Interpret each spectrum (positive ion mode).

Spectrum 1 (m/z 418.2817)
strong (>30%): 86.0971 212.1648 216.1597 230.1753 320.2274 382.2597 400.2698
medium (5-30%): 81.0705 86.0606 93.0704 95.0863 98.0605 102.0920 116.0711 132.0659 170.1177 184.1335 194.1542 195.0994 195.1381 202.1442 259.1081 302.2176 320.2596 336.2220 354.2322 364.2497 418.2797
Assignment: Likely formula C21H39NO7 ([M+H]+, ion C21H40NO7+). Estimated probability 0.87. Eluted at 5.3 min.
Fragment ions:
81.0705: C6H9+
86.0606: C4H8NO+
86.0971: C5H12N+
93.0704: C7H9+
95.0863: C7H11+
98.0605: C5H8NO+
102.0920: C5H12NO+
116.0711: C5H10NO2+
132.0659: C5H10NO3+
170.1177: C9H16NO2+
184.1335: C10H18NO2+
194.1542: C12H20NO+
195.1381: C12H19O2+
202.1442: C10H20NO3+
212.1648: C12H22NO2+
216.1597: C11H22NO3+
230.1753: C12H24NO3+
320.2596: C20H34NO2+
364.2497: C21H34NO4+
382.2597: C21H36NO5+
400.2698: C21H38NO6+
418.2797: C21H40NO7+ precursor

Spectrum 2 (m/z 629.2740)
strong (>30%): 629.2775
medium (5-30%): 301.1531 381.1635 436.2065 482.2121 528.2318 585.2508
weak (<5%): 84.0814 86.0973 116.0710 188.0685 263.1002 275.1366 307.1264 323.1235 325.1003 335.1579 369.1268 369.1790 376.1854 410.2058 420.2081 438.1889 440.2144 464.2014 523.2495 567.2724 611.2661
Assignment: Precursor loses H2O to 611.2661. Small ions: 116.0710 C5H10NO2+, 86.0973 C5H12N+, 84.0814 C5H10N+. Tentative formulas, best first: C25H45N2O16+ 0.08. Eluted at 5.5 min.

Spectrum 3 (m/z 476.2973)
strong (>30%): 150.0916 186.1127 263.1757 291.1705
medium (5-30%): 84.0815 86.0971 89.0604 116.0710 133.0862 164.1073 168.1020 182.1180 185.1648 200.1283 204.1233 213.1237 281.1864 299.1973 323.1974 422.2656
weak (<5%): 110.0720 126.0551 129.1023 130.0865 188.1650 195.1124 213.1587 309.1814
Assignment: Precursor loses 3 H2O to 422.2656. Small ions: 116.0710 C5H10NO2+, 89.0604 C4H9O2+, 86.0971 C5H12N+, 84.0815 C5H10N+. Eluted at 3.9 min.

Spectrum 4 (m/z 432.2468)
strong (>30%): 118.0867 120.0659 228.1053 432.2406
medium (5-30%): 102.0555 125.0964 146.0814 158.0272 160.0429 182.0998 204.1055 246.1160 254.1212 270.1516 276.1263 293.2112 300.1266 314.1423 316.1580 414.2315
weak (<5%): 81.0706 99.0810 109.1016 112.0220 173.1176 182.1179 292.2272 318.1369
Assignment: Small ions: 146.0814 C6H12NO3+, 125.0964 C8H13O+, 120.0659 C4H10NO3+, 118.0867 C5H12NO2+, 102.0555 C4H8NO2+. Eluted at 5.8 min.

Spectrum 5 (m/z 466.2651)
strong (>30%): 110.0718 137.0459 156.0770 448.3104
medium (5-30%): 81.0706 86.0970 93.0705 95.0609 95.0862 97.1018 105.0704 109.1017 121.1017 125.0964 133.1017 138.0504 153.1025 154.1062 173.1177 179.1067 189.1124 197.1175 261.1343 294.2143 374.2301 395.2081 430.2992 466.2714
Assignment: Small ions: 173.1177 C9H17O3+, 156.0770 C6H10N3O2+, 133.1017 C10H13+, 125.0964 C8H13O+, 121.1017 C9H13+, 109.1017 C8H13+, 105.0704 C8H9+, 97.1018 C7H13+, 95.0862 C7H11+, 95.0609 C5H7N2+, 93.0705 C7H9+, 86.0970 C5H12N+, 81.0706 C6H9+. Eluted at 6.2 min.

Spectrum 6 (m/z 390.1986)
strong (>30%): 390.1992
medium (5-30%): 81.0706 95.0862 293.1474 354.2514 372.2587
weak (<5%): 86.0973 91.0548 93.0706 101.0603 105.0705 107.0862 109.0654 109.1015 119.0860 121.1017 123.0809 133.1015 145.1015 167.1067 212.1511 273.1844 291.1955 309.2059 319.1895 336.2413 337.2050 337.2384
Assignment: Small ions: 145.1015 C11H13+, 133.1015 C10H13+, 123.0809 C8H11O+, 121.1017 C9H13+, 119.0860 C9H11+, 109.1015 C8H13+, 109.0654 C7H9O+, 107.0862 C8H11+, 105.0705 C8H9+, 101.0603 C5H9O2+, 95.0862 C7H11+, 93.0706 C7H9+, 91.0548 C7H7+, 86.0973 C5H12N+, 81.0706 C6H9+. Eluted at 6.1 min.

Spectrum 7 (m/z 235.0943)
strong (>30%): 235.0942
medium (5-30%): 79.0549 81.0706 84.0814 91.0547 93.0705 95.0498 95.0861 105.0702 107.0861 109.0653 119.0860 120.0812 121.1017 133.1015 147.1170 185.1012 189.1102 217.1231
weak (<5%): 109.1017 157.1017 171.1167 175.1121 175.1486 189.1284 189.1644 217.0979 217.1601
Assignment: Small ions: 133.1015 C10H13+, 121.1017 C9H13+, 119.0860 C9H11+, 109.1017 C8H13+, 109.0653 C7H9O+, 107.0861 C8H11+, 105.0702 C8H9+, 95.0861 C7H11+, 95.0498 C6H7O+, 93.0705 C7H9+, 91.0547 C7H7+, 84.0814 C5H10N+, 81.0706 C6H9+, 79.0549 C6H7+. Eluted at 4.8 min.

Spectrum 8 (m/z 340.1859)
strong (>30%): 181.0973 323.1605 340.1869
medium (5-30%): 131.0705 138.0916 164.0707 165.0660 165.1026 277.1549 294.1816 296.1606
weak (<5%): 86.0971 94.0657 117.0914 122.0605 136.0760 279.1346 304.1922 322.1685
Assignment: Likely formula C16H25N3O5 ([M+H]+, ion C16H26N3O5+). Estimated probability 0.73. Eluted at 4.7 min.
Fragment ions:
131.0705: C6H11O3+
138.0916: C8H12NO+
164.0707: C9H10NO2+
165.0660: C8H9N2O2+
165.1026: C9H13N2O+
181.0973: C9H13N2O2+
277.1549: C15H21N2O3+
294.1816: C15H24N3O3+
296.1606: C14H22N3O4+
323.1605: C16H23N2O5+
340.1869: C16H26N3O5+ precursor

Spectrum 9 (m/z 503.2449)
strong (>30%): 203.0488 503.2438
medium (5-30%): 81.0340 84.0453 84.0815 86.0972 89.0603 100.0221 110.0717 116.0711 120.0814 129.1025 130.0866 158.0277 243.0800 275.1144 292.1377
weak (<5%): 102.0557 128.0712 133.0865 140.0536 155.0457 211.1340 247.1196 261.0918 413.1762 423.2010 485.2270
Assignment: Small ions: 155.0457 C6H7N2O3+, 133.0865 C6H13O3+, 130.0866 C6H12NO2+, 128.0712 C6H10NO2+, 120.0814 C8H10N+, 116.0711 C5H10NO2+, 102.0557 C4H8NO2+, 89.0603 C4H9O2+, 86.0972 C5H12N+, 84.0815 C5H10N+, 84.0453 C4H6NO+, 81.0340 C5H5O+. Eluted at 3.9 min.

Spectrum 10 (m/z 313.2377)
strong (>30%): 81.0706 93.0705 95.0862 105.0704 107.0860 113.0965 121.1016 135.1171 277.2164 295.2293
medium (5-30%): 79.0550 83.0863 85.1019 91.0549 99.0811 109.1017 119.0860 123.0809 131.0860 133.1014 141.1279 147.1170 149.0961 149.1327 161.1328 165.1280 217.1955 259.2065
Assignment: Precursor loses 2 H2O to 277.2164, 3 H2O to 259.2065. Small ions: 165.1280 C11H17O+, 149.1327 C11H17+, 141.1279 C9H17O+, 135.1171 C10H15+, 123.0809 C8H11O+, 121.1016 C9H13+, 113.0965 C7H13O+, 109.1017 C8H13+, 107.0860 C8H11+, 105.0704 C8H9+, 99.0811 C6H11O+, 95.0862 C7H11+, 93.0705 C7H9+, 91.0549 C7H7+, 85.1019 C6H13+, 83.0863 C6H11+, 81.0706 C6H9+, 79.0550 C6H7+. Eluted at 5.4 min.

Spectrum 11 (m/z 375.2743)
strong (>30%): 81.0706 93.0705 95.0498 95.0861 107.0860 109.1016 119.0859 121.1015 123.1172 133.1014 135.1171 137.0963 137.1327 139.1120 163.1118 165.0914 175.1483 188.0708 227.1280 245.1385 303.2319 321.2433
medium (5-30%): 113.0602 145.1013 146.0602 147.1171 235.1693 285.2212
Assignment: Likely formula C20H38O6 ([M+H]+, ion C20H39O6+). Estimated probability 0.78. Eluted at 5.5 min.
Fragment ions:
81.0706: C6H9+
93.0705: C7H9+
95.0498: C6H7O+
95.0861: C7H11+
107.0860: C8H11+
109.1016: C8H13+
113.0602: C6H9O2+
119.0859: C9H11+
121.1015: C9H13+
123.1172: C9H15+
133.1014: C10H13+
135.1171: C10H15+
137.0963: C9H13O+
137.1327: C10H17+
139.1120: C9H15O+
145.1013: C11H13+
147.1171: C11H15+
163.1118: C11H15O+
165.0914: C10H13O2+
175.1483: C13H19+
245.1385: C12H21O5+
285.2212: C20H29O+
303.2319: C20H31O2+
321.2433: C20H33O3+

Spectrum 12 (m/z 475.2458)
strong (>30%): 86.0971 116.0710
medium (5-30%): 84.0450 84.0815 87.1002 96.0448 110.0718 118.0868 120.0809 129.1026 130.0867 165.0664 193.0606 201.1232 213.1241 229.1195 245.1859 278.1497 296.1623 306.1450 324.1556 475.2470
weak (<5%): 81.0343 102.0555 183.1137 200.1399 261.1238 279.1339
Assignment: Small ions: 130.0867 C6H12NO2+, 129.1026 C6H13N2O+, 120.0809 C8H10N+, 118.0868 C5H12NO2+, 116.0710 C5H10NO2+, 96.0448 C5H6NO+, 86.0971 C5H12N+, 84.0815 C5H10N+, 84.0450 C4H6NO+. Eluted at 3.2 min.

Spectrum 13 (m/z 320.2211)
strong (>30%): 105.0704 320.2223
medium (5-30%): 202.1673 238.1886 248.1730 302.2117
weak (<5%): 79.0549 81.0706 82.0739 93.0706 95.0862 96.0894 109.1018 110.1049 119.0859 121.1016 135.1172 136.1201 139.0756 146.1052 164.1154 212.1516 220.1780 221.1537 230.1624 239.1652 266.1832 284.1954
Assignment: Best ion formula, uncertain: C19H30NO3+. Estimated probability 0.73. Eluted at 5.3 min.
Fragment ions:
81.0706: C6H9+
95.0862: C7H11+
105.0704: C8H9+
109.1018: C8H13+
221.1537: C14H21O2+
302.2117: C19H28NO2+
320.2223: C19H30NO3+ precursor
Structure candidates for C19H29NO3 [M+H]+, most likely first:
CC12CCC3C(CCC4CC(=O)C(=NO)CC43C)C1CCC2O: 0.14
CC1(O)CCC2C(CCC3C2CCC2(C)C(=O)C(=NO)CC32)C1: 0.04
CC1CC2CN3C(CCC4(C)C5(C)CCCC34OC(=O)C5)(C1)O2: 0.04
not listed: 0.78

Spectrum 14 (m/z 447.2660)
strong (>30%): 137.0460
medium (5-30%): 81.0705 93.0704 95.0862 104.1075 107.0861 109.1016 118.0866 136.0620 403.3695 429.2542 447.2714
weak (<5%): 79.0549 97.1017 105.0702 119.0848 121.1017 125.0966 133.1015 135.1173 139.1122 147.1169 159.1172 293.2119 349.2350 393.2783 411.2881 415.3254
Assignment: Small ions: 118.0866 C5H12NO2+, 109.1016 C8H13+, 107.0861 C8H11+, 104.1075 C5H14NO+, 95.0862 C7H11+, 93.0704 C7H9+, 81.0705 C6H9+. Eluted at 7.0 min.

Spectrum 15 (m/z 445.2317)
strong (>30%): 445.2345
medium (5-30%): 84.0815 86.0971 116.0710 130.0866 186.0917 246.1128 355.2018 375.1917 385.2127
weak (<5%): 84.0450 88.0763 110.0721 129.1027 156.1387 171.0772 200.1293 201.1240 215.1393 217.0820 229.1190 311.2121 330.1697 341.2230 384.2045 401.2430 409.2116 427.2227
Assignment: Precursor loses C2H4O2 to 385.2127. Small ions: 156.1387 C9H18NO+, 130.0866 C6H12NO2+, 129.1027 C6H13N2O+, 116.0710 C5H10NO2+, 88.0763 C4H10NO+, 86.0971 C5H12N+, 84.0815 C5H10N+, 84.0450 C4H6NO+. Tentative formulas, best first: C24H33N2O6+ 0.22. Eluted at 3.2 min.

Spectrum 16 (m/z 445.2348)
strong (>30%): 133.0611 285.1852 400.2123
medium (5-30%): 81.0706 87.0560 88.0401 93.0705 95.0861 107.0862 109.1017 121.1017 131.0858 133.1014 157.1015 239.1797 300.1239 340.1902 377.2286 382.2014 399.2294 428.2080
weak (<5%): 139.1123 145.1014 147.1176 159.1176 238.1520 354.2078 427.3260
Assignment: Likely formula C24H32N2O6 ([M+H]+, ion C24H33N2O6+). Estimated probability 0.73. Eluted at 6.3 min.
Fragment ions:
81.0706: C6H9+
87.0560: C3H7N2O+
88.0401: C3H6NO2+
93.0705: C7H9+
95.0861: C7H11+
107.0862: C8H11+
109.1017: C8H13+
121.1017: C9H13+
131.0858: C10H11+
133.0611: C4H9N2O3+
133.1014: C10H13+
139.1123: C9H15O+
145.1014: C11H13+
147.1176: C11H15+
157.1015: C12H13+
159.1176: C12H15+
239.1797: C18H23+
285.1852: C19H25O2+
300.1239: C17H18NO4+
340.1902: C21H26NO3+
354.2078: C22H28NO3+
382.2014: C23H28NO4+
399.2294: C23H31N2O4+
400.2123: C23H30NO5+
428.2080: C24H30NO6+

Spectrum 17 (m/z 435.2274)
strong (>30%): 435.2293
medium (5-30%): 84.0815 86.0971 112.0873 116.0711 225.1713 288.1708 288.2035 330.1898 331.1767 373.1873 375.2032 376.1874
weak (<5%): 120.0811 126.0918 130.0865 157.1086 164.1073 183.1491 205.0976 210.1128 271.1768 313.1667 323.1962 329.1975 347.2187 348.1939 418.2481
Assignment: Small ions: 157.1086 C6H13N4O+, 126.0918 C7H12NO+, 120.0811 C8H10N+, 116.0711 C5H10NO2+, 86.0971 C5H12N+, 84.0815 C5H10N+. Eluted at 3.5 min.

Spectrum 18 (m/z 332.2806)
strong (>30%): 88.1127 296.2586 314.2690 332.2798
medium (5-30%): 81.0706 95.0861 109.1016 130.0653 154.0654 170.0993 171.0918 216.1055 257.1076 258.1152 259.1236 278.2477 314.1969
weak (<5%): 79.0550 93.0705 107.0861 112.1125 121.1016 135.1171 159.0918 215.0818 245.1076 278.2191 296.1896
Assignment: Best ion formula, uncertain: C18H38NO4+. Estimated probability 0.86. Eluted at 5.0 min.
Fragment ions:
79.0550: C6H7+
81.0706: C6H9+
88.1127: C5H14N+
93.0705: C7H9+
95.0861: C7H11+
107.0861: C8H11+
109.1016: C8H13+
112.1125: C7H14N+
121.1016: C9H13+
135.1171: C10H15+
278.2477: C18H32NO+
296.2586: C18H34NO2+
314.2690: C18H36NO3+
332.2798: C18H38NO4+ precursor

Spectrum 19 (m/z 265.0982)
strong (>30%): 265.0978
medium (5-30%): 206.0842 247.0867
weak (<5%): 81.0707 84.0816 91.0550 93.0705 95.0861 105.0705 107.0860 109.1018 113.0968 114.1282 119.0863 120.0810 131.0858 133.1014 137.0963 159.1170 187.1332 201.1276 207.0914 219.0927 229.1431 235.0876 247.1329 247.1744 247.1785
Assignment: Best ion formula, uncertain: C16H13N2O2+. This spectrum alone may not be enough to confirm it. Estimated probability 0.65. Eluted at 4.4 min.
Fragment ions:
91.0550: C7H7+
105.0705: C8H9+
206.0842: C14H10N2+•
207.0914: C14H11N2+
219.0927: C15H11N2+
235.0876: C15H11N2O+
247.0867: C16H11N2O+
265.0978: C16H13N2O2+ precursor
Structure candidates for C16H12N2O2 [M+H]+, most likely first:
Perlolyrine, OCc1ccc(-c2nccc3c2[nH]c2ccccc23)o1: 0.19
not listed: 0.81

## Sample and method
Source: Mus musculus
Mass spectrometer: Q Exactive
Preparation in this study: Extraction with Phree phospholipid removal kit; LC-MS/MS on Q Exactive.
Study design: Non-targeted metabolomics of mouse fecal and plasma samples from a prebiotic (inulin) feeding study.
Run details: treatment: inulin prebiotic; material: feces; extract: Phree phospholipid removal kit
Title: Plasma and Fecal Samples
Accession: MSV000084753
